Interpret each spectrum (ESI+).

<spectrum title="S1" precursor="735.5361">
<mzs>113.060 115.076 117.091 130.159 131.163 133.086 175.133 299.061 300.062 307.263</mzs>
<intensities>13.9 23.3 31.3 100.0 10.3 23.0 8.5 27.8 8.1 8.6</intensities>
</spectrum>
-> Small ions: 130.159 C8H20N+, 117.091 C6H13O2+, 115.076 C6H11O2+, 113.060 C6H9O2+. Elutes at 36.4 min.

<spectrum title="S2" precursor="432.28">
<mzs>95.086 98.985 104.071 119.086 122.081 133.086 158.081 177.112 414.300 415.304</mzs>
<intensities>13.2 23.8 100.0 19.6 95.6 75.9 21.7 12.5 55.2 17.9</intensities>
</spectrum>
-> Small ions: 122.081 C4H12NO3+, 119.086 C9H11+, 104.071 C4H10NO2+, 95.086 C7H11+. Elutes at 36.4 min.

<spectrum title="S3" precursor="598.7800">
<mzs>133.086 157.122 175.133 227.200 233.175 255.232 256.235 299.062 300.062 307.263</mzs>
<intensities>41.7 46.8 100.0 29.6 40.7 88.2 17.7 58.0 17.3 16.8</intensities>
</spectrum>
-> Unassigned. Elutes at 36.5 min.

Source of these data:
Organism or sample type: Theonella swinhoei
Mass spectrometer: Q Exactive
Preparation in this study: Sponge extracts analysed by LC-MS on a Q Exactive; extraction phases and collision energy settings varied between runs.
Title: Theonella swinhoei (white chemotype)
Accession: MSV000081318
